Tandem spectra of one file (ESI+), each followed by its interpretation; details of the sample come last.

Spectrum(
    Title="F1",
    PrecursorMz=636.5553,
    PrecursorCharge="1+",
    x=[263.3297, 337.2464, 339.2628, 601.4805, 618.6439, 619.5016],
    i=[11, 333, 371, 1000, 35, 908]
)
Tentative composition C39H74NO5+. A better scan would help confirm this. Some main peaks are unassigned, so the spectrum may be mixed. RT = 22.4 min

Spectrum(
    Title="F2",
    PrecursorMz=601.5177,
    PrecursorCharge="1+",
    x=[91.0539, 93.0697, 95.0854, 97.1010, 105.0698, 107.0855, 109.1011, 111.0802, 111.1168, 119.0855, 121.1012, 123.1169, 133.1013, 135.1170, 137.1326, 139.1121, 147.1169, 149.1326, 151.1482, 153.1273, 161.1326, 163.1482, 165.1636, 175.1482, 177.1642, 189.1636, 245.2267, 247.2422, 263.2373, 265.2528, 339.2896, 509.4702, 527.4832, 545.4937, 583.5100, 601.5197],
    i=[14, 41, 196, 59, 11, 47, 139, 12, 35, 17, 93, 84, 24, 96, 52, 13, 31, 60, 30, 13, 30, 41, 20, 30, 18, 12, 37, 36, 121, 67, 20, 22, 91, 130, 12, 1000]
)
Tentative composition C39H69O4+. RT = 22.4 min.
Peak formulas, by exact mass: 601.5197 precursor | 583.5100 C39H67O3+ loss of H2O | 545.4937 C36H65O3+ loss of C3H4O | 527.4832 C36H63O2+ loss of C3H6O2 | 509.4702 C36H61O+ loss of C3H8O3 | 339.2896 C21H39O3+ | 265.2528 C18H33O+ | 263.2373 C18H31O+ | 247.2422 C18H31+ | 245.2267 C18H29+ | 189.1636 C14H21+ | 177.1642 C13H21+ | 175.1482 C13H19+ | 165.1636 C12H21+ | 163.1482 C12H19+ | 161.1326 C12H17+ | 153.1273 C10H17O+ | 151.1482 C11H19+ | 149.1326 C11H17+ | 147.1169 C11H15+ | 139.1121 C9H15O+ | 137.1326 C10H17+ | 135.1170 C10H15+ | 133.1013 C10H13+ | 123.1169 C9H15+ | 121.1012 C9H13+ | 119.0855 C9H11+ | 111.1168 C8H15+ | 111.0802 C7H11O+ | 109.1011 C8H13+ | 107.0855 C8H11+ | 105.0698 C8H9+ | 97.1010 C7H13+ | 95.0854 C7H11+ | 93.0697 C7H9+ | 91.0539 C7H7+

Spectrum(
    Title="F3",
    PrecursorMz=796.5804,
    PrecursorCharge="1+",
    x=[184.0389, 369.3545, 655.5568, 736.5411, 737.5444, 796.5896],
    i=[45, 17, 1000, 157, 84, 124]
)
Ion formula C45H83NO8P+; adduct and structure open. Likely class: Glycerophospholipids. A better scan would help confirm this. RT = 22.4 min.
Peak formulas, by exact mass: 796.5896 precursor | 736.5411 C43H77O7P+• | 184.0389 C11H6NO2+

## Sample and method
Sample origin: Homo sapiens
Instrument: LTQ Velos ETD
Study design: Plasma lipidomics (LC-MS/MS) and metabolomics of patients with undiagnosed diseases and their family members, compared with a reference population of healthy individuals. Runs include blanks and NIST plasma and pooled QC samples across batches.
Run details: material: blood plasma; method: LC-MS/MS lipidomics, positive mode; clinical group: undiagnosed disease network participant (proband or relative)
Dataset: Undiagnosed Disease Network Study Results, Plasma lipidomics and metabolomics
